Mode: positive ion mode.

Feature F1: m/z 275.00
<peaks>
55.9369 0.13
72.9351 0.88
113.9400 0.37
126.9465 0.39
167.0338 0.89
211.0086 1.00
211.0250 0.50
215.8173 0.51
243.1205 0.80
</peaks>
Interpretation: Reads as inorganic or metal-containing ion. A better scan would help confirm this. Confidence 0.78. Observed at 217 s.

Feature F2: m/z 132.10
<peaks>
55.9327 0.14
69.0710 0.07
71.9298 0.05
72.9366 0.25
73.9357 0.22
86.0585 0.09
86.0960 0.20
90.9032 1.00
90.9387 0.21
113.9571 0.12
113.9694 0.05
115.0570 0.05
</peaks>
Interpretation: By mass alone: 86.0960 C5H12N+. Possible markers: 86.0960 (leucine or isoleucine immonium). Observed at 219 s.

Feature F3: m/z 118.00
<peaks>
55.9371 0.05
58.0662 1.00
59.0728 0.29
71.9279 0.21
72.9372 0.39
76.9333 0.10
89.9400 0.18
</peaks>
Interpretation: Reads as inorganic or metal-containing ion. Confidence 0.80. Observed at 219 s.

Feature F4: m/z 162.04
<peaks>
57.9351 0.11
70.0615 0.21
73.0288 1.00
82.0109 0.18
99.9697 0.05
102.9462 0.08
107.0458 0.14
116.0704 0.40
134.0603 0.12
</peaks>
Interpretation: By mass alone: 73.0288 C3H5O2+. Observed at 218 s.

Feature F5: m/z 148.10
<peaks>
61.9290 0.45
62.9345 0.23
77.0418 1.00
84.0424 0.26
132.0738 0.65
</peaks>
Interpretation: Reads as inorganic or metal-containing ion. A better scan would help confirm this. Confidence 0.78. The spectrum may be mixed. Observed at 218 s.

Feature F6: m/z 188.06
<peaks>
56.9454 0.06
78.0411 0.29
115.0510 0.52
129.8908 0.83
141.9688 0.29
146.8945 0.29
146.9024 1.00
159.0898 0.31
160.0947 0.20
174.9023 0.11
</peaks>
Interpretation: Reads as inorganic or metal-containing ion. A better scan would help confirm this. Confidence 0.78. Observed at 218 s.

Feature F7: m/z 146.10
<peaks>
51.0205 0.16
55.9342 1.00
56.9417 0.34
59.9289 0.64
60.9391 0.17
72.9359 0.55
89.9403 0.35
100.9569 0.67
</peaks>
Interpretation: Reads as inorganic or metal-containing ion. Confidence 0.80. Observed at 219 s.

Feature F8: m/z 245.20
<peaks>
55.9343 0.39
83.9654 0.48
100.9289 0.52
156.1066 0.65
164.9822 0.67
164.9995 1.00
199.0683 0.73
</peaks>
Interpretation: Reads as inorganic or metal-containing ion. A better scan would help confirm this. Confidence 0.78. Observed at 220 s.

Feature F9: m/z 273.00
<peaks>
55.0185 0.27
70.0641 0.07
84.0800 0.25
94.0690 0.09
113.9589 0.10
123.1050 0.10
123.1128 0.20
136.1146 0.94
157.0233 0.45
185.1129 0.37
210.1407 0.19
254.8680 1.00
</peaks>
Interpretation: Reads as inorganic or metal-containing ion. A better scan would help confirm this. Confidence 0.78. Observed at 218 s.

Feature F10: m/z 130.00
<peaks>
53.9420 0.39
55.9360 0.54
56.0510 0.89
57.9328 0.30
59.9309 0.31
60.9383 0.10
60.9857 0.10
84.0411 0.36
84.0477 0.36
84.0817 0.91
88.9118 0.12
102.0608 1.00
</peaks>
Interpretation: Reads as inorganic or metal-containing ion. A better scan would help confirm this. Confidence 0.78. Observed at 219 s.

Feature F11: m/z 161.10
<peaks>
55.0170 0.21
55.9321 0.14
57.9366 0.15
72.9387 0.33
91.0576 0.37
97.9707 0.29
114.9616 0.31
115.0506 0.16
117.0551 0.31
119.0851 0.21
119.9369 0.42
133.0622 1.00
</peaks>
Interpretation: Reads as inorganic or metal-containing ion. A better scan would help confirm this. Confidence 0.78. Observed at 219 s.

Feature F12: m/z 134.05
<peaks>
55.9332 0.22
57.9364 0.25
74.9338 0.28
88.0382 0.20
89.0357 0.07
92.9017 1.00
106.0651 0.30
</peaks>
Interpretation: Reads as inorganic or metal-containing ion. Confidence 0.80. Observed at 218 s.

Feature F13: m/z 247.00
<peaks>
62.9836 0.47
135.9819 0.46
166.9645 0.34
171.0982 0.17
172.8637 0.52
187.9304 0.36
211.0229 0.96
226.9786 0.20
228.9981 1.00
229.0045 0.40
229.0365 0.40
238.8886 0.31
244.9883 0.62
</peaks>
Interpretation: Reads as inorganic or metal-containing ion. A better scan would help confirm this. Confidence 0.78. Observed at 217 s.

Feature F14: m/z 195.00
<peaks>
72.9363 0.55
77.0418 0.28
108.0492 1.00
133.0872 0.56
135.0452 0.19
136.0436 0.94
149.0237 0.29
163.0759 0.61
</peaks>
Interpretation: Reads as inorganic or metal-containing ion. A better scan would help confirm this. Confidence 0.78. Observed at 220 s.

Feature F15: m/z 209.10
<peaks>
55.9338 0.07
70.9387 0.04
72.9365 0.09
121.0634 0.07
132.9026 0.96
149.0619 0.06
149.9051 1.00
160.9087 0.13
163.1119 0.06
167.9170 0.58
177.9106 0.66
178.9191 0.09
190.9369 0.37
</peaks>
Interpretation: Reads as inorganic or metal-containing ion. Confidence 0.80. Observed at 220 s.

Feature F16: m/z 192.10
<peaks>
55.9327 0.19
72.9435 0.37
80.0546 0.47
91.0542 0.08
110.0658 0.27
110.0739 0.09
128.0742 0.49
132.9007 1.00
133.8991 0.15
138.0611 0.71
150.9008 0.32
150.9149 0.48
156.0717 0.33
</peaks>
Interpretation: Reads as inorganic or metal-containing ion. A better scan would help confirm this. Confidence 0.78. The spectrum may be mixed. Observed at 219 s.

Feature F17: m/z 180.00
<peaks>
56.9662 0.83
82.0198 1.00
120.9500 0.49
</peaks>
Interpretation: Reads as inorganic or metal-containing ion. A better scan would help confirm this. Confidence 0.78. Observed at 220 s.

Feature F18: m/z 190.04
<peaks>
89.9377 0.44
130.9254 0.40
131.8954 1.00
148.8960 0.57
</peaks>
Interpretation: Reads as inorganic or metal-containing ion. A better scan would help confirm this. Confidence 0.78. Observed at 218 s.

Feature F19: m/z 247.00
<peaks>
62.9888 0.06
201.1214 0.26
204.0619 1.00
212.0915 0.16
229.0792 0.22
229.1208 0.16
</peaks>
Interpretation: Reads as inorganic or metal-containing ion. A better scan would help confirm this. Confidence 0.78. Observed at 220 s.

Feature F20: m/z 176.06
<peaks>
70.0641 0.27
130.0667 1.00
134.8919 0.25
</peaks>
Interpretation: Reads as inorganic or metal-containing ion. A better scan would help confirm this. Confidence 0.78. Observed at 218 s.

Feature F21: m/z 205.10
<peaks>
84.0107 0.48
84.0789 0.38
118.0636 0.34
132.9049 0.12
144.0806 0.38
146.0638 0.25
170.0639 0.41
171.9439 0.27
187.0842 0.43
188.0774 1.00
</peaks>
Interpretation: No confident match or formula. Observed at 219 s.

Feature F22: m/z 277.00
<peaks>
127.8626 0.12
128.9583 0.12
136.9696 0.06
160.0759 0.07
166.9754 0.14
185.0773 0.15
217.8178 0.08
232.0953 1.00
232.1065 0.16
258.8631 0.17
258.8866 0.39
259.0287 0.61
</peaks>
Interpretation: Reads as inorganic or metal-containing ion. A better scan would help confirm this. Confidence 0.78. The spectrum may be mixed. Observed at 219 s.

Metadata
Organism: Mus musculus
Mass spectrometer: ABI Sciex 5600 TripleTOF
Treatment: none (chow diet)
Material: serum
Genotype: Ahr knockout (Ahr-/-)
Run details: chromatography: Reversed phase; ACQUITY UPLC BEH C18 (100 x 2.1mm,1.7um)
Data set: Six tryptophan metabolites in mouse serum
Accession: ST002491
